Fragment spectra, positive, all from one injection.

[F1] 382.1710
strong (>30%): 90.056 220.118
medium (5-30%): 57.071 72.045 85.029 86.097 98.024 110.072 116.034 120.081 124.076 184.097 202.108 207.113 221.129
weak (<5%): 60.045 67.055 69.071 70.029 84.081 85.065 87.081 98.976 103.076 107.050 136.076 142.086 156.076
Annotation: [M+H]+ of C15H27NO10; a weak lead is CC(C)(COC1OC(CO)C(O)C(O)C1O)C(O)C(=O)NCCC(=O)O or something close to it. Energy setting: 27.5.
Peak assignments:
- 57.071: C4H9+
- 70.029: C3H4NO+
- 72.045: C3H6NO+
- 84.081: C5H10N+
- 85.029: C4H5O2+
- 85.065: C5H9O+
- 86.097: C5H12N+
- 90.056: C3H8NO2+
- 98.024: C4H4NO2+
- 103.076: C5H11O2+
- 107.050: C7H7O+
- 116.034: C4H6NO3+
- 120.081: C8H10N+
- 124.076: C7H10NO+
- 184.097: C9H14NO3+
- 202.108: C9H16NO4+
- 220.118: C9H18NO5+
Candidates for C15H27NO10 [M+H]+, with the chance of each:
- CC(C)(COC1OC(CO)C(O)C(O)C1O)C(O)C(=O)NCCC(=O)O, p=0.10
- none of these, p=0.90

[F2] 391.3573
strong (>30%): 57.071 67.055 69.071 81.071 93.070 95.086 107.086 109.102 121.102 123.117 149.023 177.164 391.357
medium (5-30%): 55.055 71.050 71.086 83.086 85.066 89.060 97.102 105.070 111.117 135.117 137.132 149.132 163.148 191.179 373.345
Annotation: C26H47O2+; most likely C26H46O2 as [M+H]+. No structure assigned. Class: Fatty Acyls. Energy setting: 27.5.
Peak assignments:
- 55.055: C4H7+
- 57.071: C4H9+
- 67.055: C5H7+
- 69.071: C5H9+
- 71.050: C4H7O+
- 71.086: C5H11+
- 81.071: C6H9+
- 83.086: C6H11+
- 85.066: C5H9O+
- 93.070: C7H9+
- 95.086: C7H11+
- 97.102: C7H13+
- 105.070: C8H9+
- 107.086: C8H11+
- 109.102: C8H13+
- 111.117: C8H15+
- 121.102: C9H13+
- 123.117: C9H15+
- 135.117: C10H15+
- 137.132: C10H17+
- 149.132: C11H17+
- 163.148: C12H19+
- 177.164: C13H21+
- 191.179: C14H23+
- 391.357: C26H47O2+ precursor

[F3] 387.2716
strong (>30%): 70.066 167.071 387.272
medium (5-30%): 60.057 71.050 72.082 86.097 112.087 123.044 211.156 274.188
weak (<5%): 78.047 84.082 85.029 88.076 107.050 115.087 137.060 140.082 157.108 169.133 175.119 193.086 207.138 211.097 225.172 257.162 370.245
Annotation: Ion formula probably C17H35N6O4+. Energy setting: 27.5.
Peak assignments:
- 70.066: C4H8N+
- 71.050: C4H7O+
- 72.082: C4H10N+
- 86.097: C5H12N+
- 107.050: C7H7O+
- 112.087: C5H10N3+
- 123.044: C7H7O2+
- 167.071: C9H11O3+
- 169.133: C9H17N2O+
- 193.086: C11H13O3+
- 211.156: C10H19N4O+
- 274.188: C11H24N5O3+
- 370.245: C17H32N5O4+ (loss of NH3)
- 387.272: C17H35N6O4+ precursor
Candidates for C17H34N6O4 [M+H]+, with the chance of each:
- Leu-Arg-Val, CC(C)CC(N)C(=O)NC(CCCN=C(N)N)C(=O)NC(C(=O)O)C(C)C, p=0.05
- Val-Arg-Leu, CC(C)CC(NC(=O)C(CCCN=C(N)N)NC(=O)C(N)C(C)C)C(=O)O, p=0.04
- Arg-Val-Ile, CCC(C)C(NC(=O)C(NC(=O)C(N)CCCN=C(N)N)C(C)C)C(=O)O, p=0.04
- Val-Arg-Ile, CCC(C)C(NC(=O)C(CCCN=C(N)N)NC(=O)C(N)C(C)C)C(=O)O, p=0.04
- Arg-Val-Leu, CC(C)CC(NC(=O)C(NC(=O)C(N)CCCN=C(N)N)C(C)C)C(=O)O, p=0.03
- none of these, p=0.80

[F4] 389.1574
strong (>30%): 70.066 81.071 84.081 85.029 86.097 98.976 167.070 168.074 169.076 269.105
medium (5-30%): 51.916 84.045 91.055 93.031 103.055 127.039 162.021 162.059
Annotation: By mass alone: 127.039 C6H7O3+, 91.055 C7H7+, 86.097 C5H12N+, 85.029 C4H5O2+, 84.081 C5H10N+, 84.045 C4H6NO+, 81.071 C6H9+. Commonly read as 91.055 (benzyl or tropylium), 86.097 (leucine or isoleucine immonium), 84.081 (lysine or pipecolate immonium), though other structures fit. Formula: undetermined. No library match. Energy setting: 27.5.

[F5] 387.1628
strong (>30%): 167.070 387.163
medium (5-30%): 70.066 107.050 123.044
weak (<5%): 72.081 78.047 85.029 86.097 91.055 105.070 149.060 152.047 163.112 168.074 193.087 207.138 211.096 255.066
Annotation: By mass alone: 123.044 C7H7O2+, 107.050 C7H7O+. Candidate ion formulas, none certain: C22H27O4S+ 0.45. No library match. Energy setting: 27.5.

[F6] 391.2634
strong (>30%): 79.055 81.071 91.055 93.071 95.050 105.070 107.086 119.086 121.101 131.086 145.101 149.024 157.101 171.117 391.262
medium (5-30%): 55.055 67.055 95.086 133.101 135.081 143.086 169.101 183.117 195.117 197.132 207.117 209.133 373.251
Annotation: By mass alone: 171.117 C13H15+, 169.101 C13H13+, 145.101 C11H13+, 143.086 C11H11+, 135.081 C9H11O+, 133.101 C10H13+, 131.086 C10H11+, 121.101 C9H13+, 119.086 C9H11+, 107.086 C8H11+, 105.070 C8H9+, 95.086 C7H11+, 95.050 C6H7O+, 93.071 C7H9+, 91.055 C7H7+, 81.071 C6H9+, 79.055 C6H7+, 67.055 C5H7+. Commonly read as 91.055 (benzyl or tropylium), though other structures fit. Formula: undetermined. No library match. Energy setting: 27.5.

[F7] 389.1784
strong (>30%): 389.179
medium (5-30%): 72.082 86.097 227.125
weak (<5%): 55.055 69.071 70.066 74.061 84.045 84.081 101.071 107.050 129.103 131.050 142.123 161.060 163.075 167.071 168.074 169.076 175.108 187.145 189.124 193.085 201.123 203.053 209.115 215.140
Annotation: Neutral losses: C6H10O5 to 227.125, C6H12O6 to 209.115. By mass alone: 142.123 C8H16NO+, 129.103 C6H13N2O+, 107.050 C7H7O+, 101.071 C4H9N2O+, 86.097 C5H12N+, 84.081 C5H10N+. Commonly read as 86.097 (leucine or isoleucine immonium), 84.081 (lysine or pipecolate immonium), though other structures fit. Formula: undetermined. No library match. Energy setting: 27.5.

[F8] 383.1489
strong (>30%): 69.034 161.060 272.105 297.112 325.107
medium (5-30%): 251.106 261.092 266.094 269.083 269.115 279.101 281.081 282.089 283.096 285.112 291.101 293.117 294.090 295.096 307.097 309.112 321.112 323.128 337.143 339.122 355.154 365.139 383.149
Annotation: C22H23O6+; most likely C22H22O6 as [M+H]+. No structure assigned. Energy setting: 27.5.
Peak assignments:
- 69.034: C4H5O+
- 161.060: C10H9O2+
- 261.092: C18H13O2+
- 266.094: C17H14O3+•
- 272.105: C16H16O4+•
- 281.081: C17H13O4+
- 282.089: C17H14O4+•
- 294.090: C18H14O4+•
- 297.112: C18H17O4+ (loss of C4H6O2)
- 307.097: C19H15O4+ (loss of C3H8O2)
- 321.112: C20H17O4+ (loss of C2H6O2)
- 323.128: C20H19O4+ (loss of C2H4O2)
- 325.107: C19H17O5+ (loss of C3H6O)
- 365.139: C22H21O5+ (loss of H2O)
- 383.149: C22H23O6+ precursor

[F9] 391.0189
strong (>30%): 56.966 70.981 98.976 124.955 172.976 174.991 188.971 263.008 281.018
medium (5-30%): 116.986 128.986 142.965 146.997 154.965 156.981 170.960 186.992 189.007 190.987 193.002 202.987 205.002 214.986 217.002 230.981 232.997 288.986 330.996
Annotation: Probably not a sample metabolite as such: calcium adduct ion, CaC12H15O12+. Energy setting: 27.5.

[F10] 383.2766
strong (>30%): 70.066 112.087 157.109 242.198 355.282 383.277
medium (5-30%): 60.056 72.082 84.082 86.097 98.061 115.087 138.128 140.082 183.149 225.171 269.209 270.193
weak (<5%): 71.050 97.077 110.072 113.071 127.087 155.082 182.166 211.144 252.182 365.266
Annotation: Neutral losses: CO to 355.282. By mass alone: 157.109 C6H13N4O+, 140.082 C6H10N3O+, 138.128 C9H16N+, 115.087 C5H11N2O+, 112.087 C5H10N3+, 98.061 C5H8NO+, 86.097 C5H12N+, 84.082 C5H10N+. Commonly read as 86.097 (leucine or isoleucine immonium), though other structures fit. Formula: undetermined. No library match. Energy setting: 27.5.

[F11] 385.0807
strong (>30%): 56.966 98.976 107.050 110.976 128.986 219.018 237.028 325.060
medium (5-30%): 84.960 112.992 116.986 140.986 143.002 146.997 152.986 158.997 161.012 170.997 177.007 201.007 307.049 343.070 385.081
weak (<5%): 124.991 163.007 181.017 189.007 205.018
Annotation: Probably not a sample metabolite as such: calcium adduct ion, CaC15H21O9+. Energy setting: 27.5.

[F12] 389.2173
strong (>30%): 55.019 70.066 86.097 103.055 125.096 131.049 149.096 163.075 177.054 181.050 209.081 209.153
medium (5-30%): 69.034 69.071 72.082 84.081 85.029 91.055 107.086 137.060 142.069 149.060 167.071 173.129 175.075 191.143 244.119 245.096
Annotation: Neutral losses: C6H12O6 to 209.153. By mass alone: 173.129 C8H17N2O2+, 167.071 C9H11O3+, 149.096 C10H13O+, 125.096 C8H13O+, 107.086 C8H11+, 103.055 C8H7+, 91.055 C7H7+, 86.097 C5H12N+, 85.029 C4H5O2+, 84.081 C5H10N+. Commonly read as 86.097 (leucine or isoleucine immonium), 84.081 (lysine or pipecolate immonium), though other structures fit. Formula: undetermined. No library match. Energy setting: 27.5.

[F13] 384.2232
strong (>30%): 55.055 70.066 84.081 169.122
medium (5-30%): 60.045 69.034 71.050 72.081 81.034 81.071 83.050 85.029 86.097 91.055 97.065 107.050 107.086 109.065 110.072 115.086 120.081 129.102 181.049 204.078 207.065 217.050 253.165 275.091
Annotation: By mass alone: 169.122 C10H17O2+, 129.102 C6H13N2O+, 120.081 C8H10N+, 110.072 C5H8N3+, 109.065 C7H9O+, 107.086 C8H11+, 107.050 C7H7O+, 97.065 C6H9O+, 91.055 C7H7+, 86.097 C5H12N+, 85.029 C4H5O2+, 84.081 C5H10N+, 83.050 C5H7O+, 81.071 C6H9+, 81.034 C5H5O+, 72.081 C4H10N+, 71.050 C4H7O+, 60.045 C2H6NO+. Commonly read as 110.072 (histidine immonium), 86.097 (leucine or isoleucine immonium), 84.081 (lysine or pipecolate immonium), though other structures fit. Formula: undetermined. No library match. Energy setting: 27.5.

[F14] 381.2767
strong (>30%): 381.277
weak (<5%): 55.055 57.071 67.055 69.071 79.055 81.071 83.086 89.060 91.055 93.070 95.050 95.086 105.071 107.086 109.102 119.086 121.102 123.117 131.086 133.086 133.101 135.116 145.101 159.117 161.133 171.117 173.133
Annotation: By mass alone: 173.133 C13H17+, 161.133 C12H17+, 159.117 C12H15+, 145.101 C11H13+, 133.101 C10H13+, 133.086 C6H13O3+, 131.086 C10H11+, 123.117 C9H15+, 121.102 C9H13+, 119.086 C9H11+, 109.102 C8H13+, 107.086 C8H11+, 105.071 C8H9+, 95.086 C7H11+, 95.050 C6H7O+, 93.070 C7H9+, 91.055 C7H7+, 89.060 C4H9O2+, 83.086 C6H11+, 81.071 C6H9+, 79.055 C6H7+. Commonly read as 133.086 (polyethylene glycol unit), 91.055 (benzyl or tropylium), 89.060 (polyethylene glycol unit), though other structures fit. Formula: undetermined. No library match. Energy setting: 27.5.

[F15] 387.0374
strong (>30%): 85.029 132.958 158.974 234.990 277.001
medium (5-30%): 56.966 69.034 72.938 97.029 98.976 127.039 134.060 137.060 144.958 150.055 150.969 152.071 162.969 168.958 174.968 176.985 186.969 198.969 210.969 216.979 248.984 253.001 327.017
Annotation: Neutral losses: C2H4O2 to 327.017. By mass alone: 152.071 C8H10NO2+, 127.039 C6H7O3+, 97.029 C5H5O2+, 85.029 C4H5O2+. Candidate ion formulas, none certain: C13H18NaO8P2+ 0.18. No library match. Energy setting: 27.5.

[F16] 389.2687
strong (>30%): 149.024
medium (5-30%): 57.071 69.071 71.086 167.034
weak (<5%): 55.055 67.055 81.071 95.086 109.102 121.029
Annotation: C24H37O4+; most likely C24H36O4 as [M+H]+. No structure assigned. Class: Benzene and substituted derivatives. Energy setting: 27.5.
Peak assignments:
- 57.071: C4H9+
- 69.071: C5H9+
- 71.086: C5H11+
- 149.024: C8H5O3+
- 167.034: C8H7O4+
Candidates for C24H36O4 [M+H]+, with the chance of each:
- 2-O-(2-cyclohexylethyl) 1-O-octyl benzene-1,2-dicarboxylate, CCCCCCCCOC(=O)c1ccccc1C(=O)OCCC1CCCCC1, p=0.14
- CCCCC(CC)COC(=O)c1ccccc1C(=O)OCCC1CCCCC1, p=0.14
- 2-O-(2-ethylcyclohexyl) 1-O-octyl benzene-1,2-dicarboxylate, CCCCCCCCOC(=O)c1ccccc1C(=O)OC1CCCCC1CC, p=0.05
- none of these, p=0.67

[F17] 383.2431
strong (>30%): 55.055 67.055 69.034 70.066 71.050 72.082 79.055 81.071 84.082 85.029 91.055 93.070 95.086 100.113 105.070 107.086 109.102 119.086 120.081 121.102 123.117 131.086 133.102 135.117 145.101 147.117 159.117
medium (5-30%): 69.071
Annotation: By mass alone: 159.117 C12H15+, 147.117 C11H15+, 145.101 C11H13+, 135.117 C10H15+, 133.102 C10H13+, 131.086 C10H11+, 123.117 C9H15+, 121.102 C9H13+, 120.081 C8H10N+, 119.086 C9H11+, 109.102 C8H13+, 107.086 C8H11+, 105.070 C8H9+, 100.113 C6H14N+, 95.086 C7H11+, 93.070 C7H9+, 91.055 C7H7+. Commonly read as 120.081 (phenylalanine immonium), 91.055 (benzyl or tropylium), though other structures fit. Formula: undetermined. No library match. Energy setting: 27.5.

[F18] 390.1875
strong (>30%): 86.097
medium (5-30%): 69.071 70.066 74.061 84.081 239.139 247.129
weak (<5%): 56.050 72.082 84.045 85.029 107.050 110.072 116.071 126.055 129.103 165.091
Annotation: Ion formula probably C16H28N3O8+. The call may need more than this one scan. Energy setting: 27.5.
Peak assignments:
- 69.071: C5H9+
- 70.066: C4H8N+
- 74.061: C3H8NO+
- 84.045: C4H6NO+
- 84.081: C5H10N+
- 86.097: C5H12N+
- 239.139: C12H19N2O3+
- 247.129: C10H19N2O5+
Candidates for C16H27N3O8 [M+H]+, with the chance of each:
- Glu-Glu-Leu, CC(C)CC(NC(=O)C(CCC(=O)O)NC(=O)C(N)CCC(=O)O)C(=O)O, p=0.14
- none of these, p=0.86

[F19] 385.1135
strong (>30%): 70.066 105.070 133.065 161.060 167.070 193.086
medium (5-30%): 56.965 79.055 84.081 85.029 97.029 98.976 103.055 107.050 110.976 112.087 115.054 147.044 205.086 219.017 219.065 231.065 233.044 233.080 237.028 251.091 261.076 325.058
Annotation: By mass alone: 115.054 C9H7+, 112.087 C5H10N3+, 107.050 C7H7O+, 105.070 C8H9+, 103.055 C8H7+, 97.029 C5H5O2+, 85.029 C4H5O2+, 84.081 C5H10N+, 79.055 C6H7+. Formula: undetermined. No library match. Energy setting: 27.5.

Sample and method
Source given for the study: Arundina graminifolia
MS platform: Q Exactive
Project: Reference metabolome of Arundina graminifolia, several tissues, redundant spectra removed
